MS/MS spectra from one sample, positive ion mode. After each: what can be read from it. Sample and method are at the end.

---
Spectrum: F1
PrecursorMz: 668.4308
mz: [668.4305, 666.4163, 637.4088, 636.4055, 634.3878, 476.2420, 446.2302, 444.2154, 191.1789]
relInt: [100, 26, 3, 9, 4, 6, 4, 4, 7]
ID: C43H58NO5+; most likely C43H57NO5 as [M+H]+. No structure assigned. RT = 2.0 min.
Assigned peaks: 668.4305 = C43H58NO5+ precursor; 636.4055 = C42H54NO4+; 634.3878 = C42H52NO4+; 476.2420 = C29H34NO5+; 446.2302 = C28H32NO4+; 444.2154 = C28H30NO4+; 191.1789 = C14H23+

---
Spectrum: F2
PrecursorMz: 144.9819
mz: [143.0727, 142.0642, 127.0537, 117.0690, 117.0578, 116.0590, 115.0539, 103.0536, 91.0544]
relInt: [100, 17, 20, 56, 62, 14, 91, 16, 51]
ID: Likely inorganic or metal-containing ion. A better scan would help confirm this. RT = 2.0 min

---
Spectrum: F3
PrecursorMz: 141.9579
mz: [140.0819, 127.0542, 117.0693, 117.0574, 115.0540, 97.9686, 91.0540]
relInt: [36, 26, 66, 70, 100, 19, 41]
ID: Neutral losses: CO2 to 97.9686. No confident formula. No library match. RT = 2.0 min

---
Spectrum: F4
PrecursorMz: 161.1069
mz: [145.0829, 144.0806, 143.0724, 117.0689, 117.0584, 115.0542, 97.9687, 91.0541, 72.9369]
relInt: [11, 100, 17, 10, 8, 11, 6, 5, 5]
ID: Likely Tryptamine, NCCc1c[nH]c2ccccc12 (C10H12N2, [M+H]+). RT = 2.1 min.
Structure candidates for C10H12N2 [M+H]+, most likely first: Tryptamine, NCCc1c[nH]c2ccccc12: 0.81; none of these: 0.19
Assigned peaks: 144.0806 = C10H10N+; 117.0689 = C9H9+; 115.0542 = C9H7+; 91.0541 = C7H7+

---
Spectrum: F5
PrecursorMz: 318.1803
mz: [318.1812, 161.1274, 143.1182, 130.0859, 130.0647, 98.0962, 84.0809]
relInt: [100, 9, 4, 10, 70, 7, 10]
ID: C17H24N3O3+; most likely C17H23N3O3 as [M+H]+. No structure assigned. RT = 2.6 min.
Structure candidates for C17H23N3O3 [M+H]+, most likely first: CNCCCCC(NC(=O)Cc1c[nH]c2ccccc12)C(=O)O (in silico): 0.12; none of these: 0.88
Assigned peaks: 318.1812 = C17H24N3O3+ precursor; 161.1274 = C7H17N2O2+; 143.1182 = C7H15N2O+; 130.0859 = C6H12NO2+; 130.0647 = C9H8N+; 98.0962 = C6H12N+; 84.0809 = C5H10N+

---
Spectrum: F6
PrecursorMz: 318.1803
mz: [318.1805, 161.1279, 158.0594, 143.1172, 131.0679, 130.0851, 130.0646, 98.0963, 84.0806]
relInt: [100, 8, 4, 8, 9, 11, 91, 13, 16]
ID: C17H24N3O3+; most likely C17H23N3O3 as [M+H]+. No structure assigned. Likely class: Carboxylic acids and derivatives. RT = 3.1 min.
Structure candidates for C17H23N3O3 [M+H]+, most likely first: CNCCCCC(NC(=O)Cc1c[nH]c2ccccc12)C(=O)O (in silico): 0.12; none of these: 0.88
Assigned peaks: 318.1805 = C17H24N3O3+ precursor; 161.1279 = C7H17N2O2+; 158.0594 = C10H8NO+; 143.1172 = C7H15N2O+; 130.0851 = C6H12NO2+; 130.0646 = C9H8N+; 98.0963 = C6H12N+; 84.0806 = C5H10N+

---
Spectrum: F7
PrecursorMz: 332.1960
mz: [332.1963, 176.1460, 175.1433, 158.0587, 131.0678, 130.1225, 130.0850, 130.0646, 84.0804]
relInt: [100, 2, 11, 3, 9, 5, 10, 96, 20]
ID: C18H26N3O3+; most likely C18H25N3O3 as [M+H]+. No structure assigned. RT = 3.2 min.
Structure candidates for C18H25N3O3 [M+H]+, most likely first: CN(C)CCCCC(NC(=O)Cc1c[nH]c2ccccc12)C(=O)O (in silico): 0.20; none of these: 0.80
Assigned peaks: 332.1963 = C18H26N3O3+ precursor; 175.1433 = C8H19N2O2+; 130.1225 = C7H16NO+; 130.0850 = C6H12NO2+; 130.0646 = C9H8N+; 84.0804 = C5H10N+

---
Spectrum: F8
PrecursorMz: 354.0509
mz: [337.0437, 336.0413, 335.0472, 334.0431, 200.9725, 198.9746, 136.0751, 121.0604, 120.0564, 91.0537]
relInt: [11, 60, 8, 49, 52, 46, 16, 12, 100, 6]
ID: Neutral losses: H2O to 336.0413, HF to 334.0431. Small ions: 91.0537 C7H7+. No confident formula. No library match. RT = 4.6 min

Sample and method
Sample origin: Dendrilla (sponge)
Method: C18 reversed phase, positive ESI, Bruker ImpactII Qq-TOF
Extract: dichloromethane-methanol (1:1)
Material: frozen sponge tissue
Setting: Solomon Islands
Project: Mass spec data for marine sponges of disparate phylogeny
Tags: Marine sponge, Natural products
Repository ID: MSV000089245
